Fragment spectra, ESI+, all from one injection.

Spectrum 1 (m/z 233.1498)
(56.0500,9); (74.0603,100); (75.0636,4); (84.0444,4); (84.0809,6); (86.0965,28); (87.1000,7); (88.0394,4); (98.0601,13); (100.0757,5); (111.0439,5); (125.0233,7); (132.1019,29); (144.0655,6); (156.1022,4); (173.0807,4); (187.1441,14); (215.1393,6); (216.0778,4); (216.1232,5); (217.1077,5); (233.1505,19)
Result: Likely formula C10H20N2O4 ([M+H]+, ion C10H21N2O4+). Class: Carboxylic acids and derivatives. Retention time: 47 s.
Annotated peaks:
56.0500 C3H6N+ (loss of C7H15NO4)
74.0603 C3H8NO+ (loss of C7H13NO3)
84.0809 C5H10N+ (loss of C5H11NO4)
86.0965 C5H12N+ (loss of C5H9NO4)
98.0601 C5H8NO+ (loss of C5H13NO3)
100.0757 C5H10NO+ (loss of C5H11NO3)
111.0439 C6H7O2+ (loss of C4H14N2O2)
125.0233 C6H5O3+ (loss of C4H16N2O)
132.1019 C6H14NO2+ (loss of C4H7NO2)
144.0655 C6H10NO3+ (loss of C4H11NO)
156.1022 C8H14NO2+ (loss of C2H7NO2)
187.1441 C9H19N2O2+ (loss of CH2O2)
215.1393 C10H19N2O3+ (loss of H2O)
216.1232 C10H18NO4+ (loss of NH3)
233.1505 C10H21N2O4+ (precursor)
Ranked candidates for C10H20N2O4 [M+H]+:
Threonylleucine, CC(C)CC(NC(=O)C(N)C(C)O)C(=O)O, p=0.30
Thr-Ile, CCC(C)C(NC(=O)C(N)C(C)O)C(=O)O, p=0.10
not listed, p=0.60

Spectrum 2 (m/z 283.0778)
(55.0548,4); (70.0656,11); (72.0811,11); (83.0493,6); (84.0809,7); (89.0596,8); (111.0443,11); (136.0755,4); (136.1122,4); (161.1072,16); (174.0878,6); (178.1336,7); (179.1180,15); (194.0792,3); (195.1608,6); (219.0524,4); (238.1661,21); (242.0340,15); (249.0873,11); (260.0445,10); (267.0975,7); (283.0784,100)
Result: Fragments with one fitting formula: 111.0443 C6H7O2+, 89.0596 C4H9O2+, 83.0493 C5H7O+, 72.0811 C4H10N+, 70.0656 C4H8N+, 55.0548 C4H7+. Commonly read as 89.0596 (polyethylene glycol unit), 70.0656 (proline immonium), though other structures fit. Retention time: 47 s.

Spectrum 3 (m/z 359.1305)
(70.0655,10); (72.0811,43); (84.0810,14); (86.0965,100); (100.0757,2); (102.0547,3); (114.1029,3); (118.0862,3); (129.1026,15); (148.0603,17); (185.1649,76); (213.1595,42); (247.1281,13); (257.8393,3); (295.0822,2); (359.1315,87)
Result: Ranked ion formulas (unconfirmed): C12H27N2O6S2+, score 0.16. Fragments with one fitting formula: 129.1026 C6H13N2O+, 86.0965 C5H12N+, 84.0810 C5H10N+, 72.0811 C4H10N+, 70.0655 C4H8N+. Commonly read as 86.0965 (leucine or isoleucine immonium), though other structures fit. Retention time: 48 s.

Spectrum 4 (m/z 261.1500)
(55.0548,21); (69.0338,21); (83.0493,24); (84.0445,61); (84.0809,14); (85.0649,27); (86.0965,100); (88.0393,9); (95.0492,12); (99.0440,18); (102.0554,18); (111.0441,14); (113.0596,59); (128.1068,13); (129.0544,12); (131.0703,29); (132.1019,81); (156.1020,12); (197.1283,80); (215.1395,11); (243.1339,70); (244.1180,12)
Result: Fragments with one fitting formula: 111.0441 C6H7O2+, 85.0649 C5H9O+, 83.0493 C5H7O+, 69.0338 C4H5O+, 55.0548 C4H7+. Retention time: 48 s.

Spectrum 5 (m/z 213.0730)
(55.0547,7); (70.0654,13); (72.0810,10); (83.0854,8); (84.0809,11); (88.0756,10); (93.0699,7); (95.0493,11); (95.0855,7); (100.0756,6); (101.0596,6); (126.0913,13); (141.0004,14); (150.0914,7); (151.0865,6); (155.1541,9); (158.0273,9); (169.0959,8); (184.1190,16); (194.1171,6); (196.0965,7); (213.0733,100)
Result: Fragments with one fitting formula: 83.0854 C6H11+, 70.0654 C4H8N+, 55.0547 C4H7+. Commonly read as 70.0654 (proline immonium), though other structures fit. Retention time: 48 s.

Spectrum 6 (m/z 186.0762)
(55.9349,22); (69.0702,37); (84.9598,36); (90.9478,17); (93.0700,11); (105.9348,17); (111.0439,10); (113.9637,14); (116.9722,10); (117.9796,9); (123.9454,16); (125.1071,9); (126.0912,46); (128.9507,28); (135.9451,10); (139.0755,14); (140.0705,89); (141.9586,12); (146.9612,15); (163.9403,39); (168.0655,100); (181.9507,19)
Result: Likely formula C8H11NO4 ([M+H]+, ion C8H12NO4+). Retention time: 49 s.
Annotated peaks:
69.0702 C5H9+ (loss of C3H3NO4)
93.0700 C7H9+ (loss of CH3NO4)
111.0439 C6H7O2+ (loss of C2H5NO2)
140.0705 C7H10NO2+ (loss of CH2O2)
168.0655 C8H10NO3+ (loss of H2O)

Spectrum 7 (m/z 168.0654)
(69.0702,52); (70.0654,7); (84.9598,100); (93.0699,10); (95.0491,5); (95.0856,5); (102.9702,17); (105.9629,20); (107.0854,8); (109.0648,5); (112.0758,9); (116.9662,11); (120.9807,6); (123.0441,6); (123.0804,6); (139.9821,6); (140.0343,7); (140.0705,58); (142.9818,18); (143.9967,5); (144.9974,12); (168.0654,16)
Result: Ion formula probably C8H10NO3+. Much of the strong signal is not assigned to this ion. Retention time: 49 s.

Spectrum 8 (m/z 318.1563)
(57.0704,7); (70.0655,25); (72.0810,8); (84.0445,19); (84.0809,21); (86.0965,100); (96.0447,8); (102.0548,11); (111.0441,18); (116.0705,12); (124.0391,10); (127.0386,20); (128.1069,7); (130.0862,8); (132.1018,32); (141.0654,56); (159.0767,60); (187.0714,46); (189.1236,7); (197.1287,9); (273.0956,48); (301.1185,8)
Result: Ranked ion formulas (unconfirmed): C15H20N5O3+, score 0.15. Fragments with one fitting formula: 141.0654 C6H9N2O2+, 116.0705 C5H10NO2+, 111.0441 C6H7O2+, 102.0548 C4H8NO2+, 96.0447 C5H6NO+, 86.0965 C5H12N+, 84.0809 C5H10N+, 84.0445 C4H6NO+, 72.0810 C4H10N+, 70.0655 C4H8N+, 57.0704 C4H9+. Commonly read as 86.0965 (leucine or isoleucine immonium), 84.0809 (lysine or pipecolate immonium), 84.0445 (glutamate or glutamine fragment), though other structures fit. Retention time: 50 s.

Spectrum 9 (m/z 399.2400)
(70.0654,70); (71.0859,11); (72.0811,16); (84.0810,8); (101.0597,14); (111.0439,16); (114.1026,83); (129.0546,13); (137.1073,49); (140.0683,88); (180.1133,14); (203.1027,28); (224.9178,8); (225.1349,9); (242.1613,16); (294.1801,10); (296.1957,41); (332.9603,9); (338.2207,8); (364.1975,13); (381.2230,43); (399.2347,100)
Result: Fragments with one fitting formula: 137.1073 C8H13N2+, 84.0810 C5H10N+, 72.0811 C4H10N+, 71.0859 C5H11+, 70.0654 C4H8N+. Commonly read as 70.0654 (proline immonium), though other structures fit. Retention time: 50 s.

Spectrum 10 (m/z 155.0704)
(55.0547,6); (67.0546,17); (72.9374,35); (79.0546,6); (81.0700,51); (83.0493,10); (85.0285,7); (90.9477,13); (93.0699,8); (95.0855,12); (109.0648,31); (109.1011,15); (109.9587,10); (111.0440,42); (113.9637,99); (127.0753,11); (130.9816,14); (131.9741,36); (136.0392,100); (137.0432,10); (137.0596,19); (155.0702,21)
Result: Ion formula probably C8H11O3+. Much of the strong signal is not assigned to this ion. Retention time: 50 s.

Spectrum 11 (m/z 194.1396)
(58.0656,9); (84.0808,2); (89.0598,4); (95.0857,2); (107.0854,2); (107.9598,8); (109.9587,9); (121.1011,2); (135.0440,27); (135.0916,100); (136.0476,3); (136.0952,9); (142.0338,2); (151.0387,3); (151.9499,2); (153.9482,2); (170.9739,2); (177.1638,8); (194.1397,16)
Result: Ion formula probably C9H16N5+. The call may need more than this one scan. Retention time: 51 s.
Annotated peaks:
58.0656 C3H8N+ (loss of C6H8N4)
135.0916 C8H11N2+ (loss of CH5N3)
194.1397 C9H16N5+ (precursor)

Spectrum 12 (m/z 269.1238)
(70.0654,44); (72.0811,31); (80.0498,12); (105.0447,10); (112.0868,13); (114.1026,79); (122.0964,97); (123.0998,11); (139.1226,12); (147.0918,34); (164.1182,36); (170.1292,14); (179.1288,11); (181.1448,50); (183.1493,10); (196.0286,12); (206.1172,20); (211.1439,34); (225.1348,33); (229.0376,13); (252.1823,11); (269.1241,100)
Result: Ranked ion formulas (unconfirmed): C11H17N4O4+, score 0.72. If right, neutral C11H16N4O4, [M+H]+. Under C11H17N4O4+: fragments: 225.1348 C10H17N4O2+, 181.1448 C9H17N4+, 179.1288 C9H15N4+, 170.1292 C8H16N3O+, 164.1182 C9H14N3+, 147.0918 C9H11N2+, 139.1226 C8H15N2+, 122.0964 C8H12N+, 114.1026 C5H12N3+, 112.0868 C5H10N3+, 105.0447 C6H5N2+, 80.0498 C5H6N+, 72.0811 C4H10N+, 70.0654 C4H8N+. Mass differences fit CO2 to 225.1348. Retention time: 52 s.

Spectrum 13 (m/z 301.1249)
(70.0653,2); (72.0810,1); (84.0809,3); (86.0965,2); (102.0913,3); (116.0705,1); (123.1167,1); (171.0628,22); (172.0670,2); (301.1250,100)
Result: Fragments with one fitting formula: 86.0965 C5H12N+, 84.0809 C5H10N+, 72.0810 C4H10N+, 70.0653 C4H8N+. Retention time: 52 s.

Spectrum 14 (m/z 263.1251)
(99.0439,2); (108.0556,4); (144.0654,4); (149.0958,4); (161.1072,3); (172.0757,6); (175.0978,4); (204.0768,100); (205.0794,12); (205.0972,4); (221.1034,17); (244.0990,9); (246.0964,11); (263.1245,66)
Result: No confident match or formula. Retention time: 53 s.

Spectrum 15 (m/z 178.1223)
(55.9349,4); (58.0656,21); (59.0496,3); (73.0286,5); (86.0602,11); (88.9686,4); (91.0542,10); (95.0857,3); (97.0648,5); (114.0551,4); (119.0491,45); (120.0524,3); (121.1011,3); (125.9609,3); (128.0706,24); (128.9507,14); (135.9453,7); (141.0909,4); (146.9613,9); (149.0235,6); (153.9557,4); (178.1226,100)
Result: [M]+ of C11H16NO; best candidate, uncertain: trimethyl(phenacyl)azanium, C[N+](C)(C)CC(=O)c1ccccc1. Retention time: 53 s.
Annotated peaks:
58.0656 C3H8N+ (loss of C8H8O)
59.0496 C3H7O+ (loss of C8H9N)
86.0602 C4H8NO+ (loss of C7H8)
91.0542 C7H7+ (loss of C4H9NO)
95.0857 C7H11+ (loss of C4H5NO)
97.0648 C6H9O+ (loss of C5H7N)
119.0491 C8H7O+ (loss of C3H9N)
178.1226 C11H16NO+ (precursor)
Ranked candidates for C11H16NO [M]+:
trimethyl(phenacyl)azanium, C[N+](C)(C)CC(=O)c1ccccc1, p=0.59
not listed, p=0.41

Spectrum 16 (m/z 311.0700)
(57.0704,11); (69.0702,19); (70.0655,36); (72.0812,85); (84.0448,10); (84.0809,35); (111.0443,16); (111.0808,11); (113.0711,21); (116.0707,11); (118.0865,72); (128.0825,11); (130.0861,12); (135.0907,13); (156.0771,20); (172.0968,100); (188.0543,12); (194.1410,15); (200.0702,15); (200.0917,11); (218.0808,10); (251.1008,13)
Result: Ranked ion formulas (unconfirmed): C13H15N2O5S+, score 0.30. Fragments with one fitting formula: 116.0707 C5H10NO2+, 113.0711 C5H9N2O+, 111.0808 C7H11O+, 111.0443 C6H7O2+, 84.0809 C5H10N+, 84.0448 C4H6NO+, 72.0812 C4H10N+, 70.0655 C4H8N+, 69.0702 C5H9+, 57.0704 C4H9+. Commonly read as 84.0809 (lysine or pipecolate immonium), 70.0655 (proline immonium), though other structures fit. Retention time: 54 s.

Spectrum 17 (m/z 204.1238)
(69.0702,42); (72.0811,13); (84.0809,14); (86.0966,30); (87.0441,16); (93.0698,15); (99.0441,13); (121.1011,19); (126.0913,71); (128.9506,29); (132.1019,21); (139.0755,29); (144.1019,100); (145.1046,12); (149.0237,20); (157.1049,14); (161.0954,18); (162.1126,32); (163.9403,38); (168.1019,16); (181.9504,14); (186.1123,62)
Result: Ion formula probably C9H18NO4+. Retention time: 55 s.
Annotated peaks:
69.0702 C5H9+ (loss of C4H9NO4)
72.0811 C4H10N+ (loss of C5H8O4)
84.0809 C5H10N+ (loss of C4H8O4)
86.0966 C5H12N+ (loss of C4H6O4)
87.0441 C4H7O2+ (loss of C5H11NO2)
93.0698 C7H9+ (loss of C2H9NO4)
99.0441 C5H7O2+ (loss of C4H11NO2)
126.0913 C7H12NO+ (loss of C2H6O3)
132.1019 C6H14NO2+ (loss of C3H4O2)
139.0755 C8H11O2+ (loss of CH7NO2)
144.1019 C7H14NO2+ (loss of C2H4O2)
162.1126 C7H16NO3+ (loss of C2H2O)
168.1019 C9H14NO2+ (loss of 2 H2O)
186.1123 C9H16NO3+ (loss of H2O)

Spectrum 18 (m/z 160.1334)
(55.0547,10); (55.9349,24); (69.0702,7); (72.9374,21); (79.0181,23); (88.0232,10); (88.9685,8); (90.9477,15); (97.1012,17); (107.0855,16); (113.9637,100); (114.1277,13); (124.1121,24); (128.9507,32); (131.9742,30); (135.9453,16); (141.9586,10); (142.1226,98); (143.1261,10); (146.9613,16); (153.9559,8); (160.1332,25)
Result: Mass differences fit H2O to 142.1226, 2 H2O to 124.1121, CH2O2 to 114.1277. Fragments with one fitting formula: 114.1277 C7H16N+, 97.1012 C7H13+, 69.0702 C5H9+, 55.0547 C4H7+. Retention time: 55 s.

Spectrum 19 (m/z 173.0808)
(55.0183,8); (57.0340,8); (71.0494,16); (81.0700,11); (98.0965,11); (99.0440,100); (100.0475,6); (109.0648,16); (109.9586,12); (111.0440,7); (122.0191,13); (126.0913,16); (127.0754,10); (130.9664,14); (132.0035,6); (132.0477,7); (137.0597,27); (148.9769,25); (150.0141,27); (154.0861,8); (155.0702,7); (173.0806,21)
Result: Likely formula C8H12O4 ([M+H]+, ion C8H13O4+). Retention time: 56 s.
Annotated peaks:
55.0183 C3H3O+ (loss of C5H10O3)
57.0340 C3H5O+ (loss of C5H8O3)
71.0494 C4H7O+ (loss of C4H6O3)
81.0700 C6H9+ (loss of C2H4O4)
99.0440 C5H7O2+ (loss of C3H6O2)
109.0648 C7H9O+ (loss of CH2O2 + H2O)
111.0440 C6H7O2+ (loss of C2H6O2)
127.0754 C7H11O2+ (loss of CH2O2)
137.0597 C8H9O2+ (loss of 2 H2O)
155.0702 C8H11O3+ (loss of H2O)
173.0806 C8H13O4+ (precursor)

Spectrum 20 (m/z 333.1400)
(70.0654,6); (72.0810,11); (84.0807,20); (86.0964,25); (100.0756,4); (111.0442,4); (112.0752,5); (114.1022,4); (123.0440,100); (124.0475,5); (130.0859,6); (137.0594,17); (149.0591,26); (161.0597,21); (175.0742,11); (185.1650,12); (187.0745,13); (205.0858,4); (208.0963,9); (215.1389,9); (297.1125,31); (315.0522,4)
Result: Fragments with one fitting formula: 86.0964 C5H12N+, 84.0807 C5H10N+, 72.0810 C4H10N+, 70.0654 C4H8N+. Commonly read as 86.0964 (leucine or isoleucine immonium), 84.0807 (lysine or pipecolate immonium), though other structures fit. Retention time: 56 s.

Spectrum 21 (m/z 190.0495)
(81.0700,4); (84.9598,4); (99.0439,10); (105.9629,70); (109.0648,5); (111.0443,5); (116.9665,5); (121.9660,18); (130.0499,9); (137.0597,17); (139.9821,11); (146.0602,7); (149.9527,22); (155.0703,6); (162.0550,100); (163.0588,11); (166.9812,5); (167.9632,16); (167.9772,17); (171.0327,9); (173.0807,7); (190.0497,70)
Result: The ion is C10H8NO3+. This scan alone may not settle the call. Retention time: 56 s.

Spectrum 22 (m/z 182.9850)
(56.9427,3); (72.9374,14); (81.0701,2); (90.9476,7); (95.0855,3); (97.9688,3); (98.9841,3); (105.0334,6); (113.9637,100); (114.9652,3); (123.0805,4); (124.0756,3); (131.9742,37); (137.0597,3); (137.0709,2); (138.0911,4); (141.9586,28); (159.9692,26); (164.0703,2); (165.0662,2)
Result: Likely inorganic or metal-containing ion. Retention time: 57 s.

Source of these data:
Species: Rattus norvegicus
Instrument: Q Exactive
Sample metadata: material: feces
Title: ONR RatStudy
Keywords: Sleep Deprivation
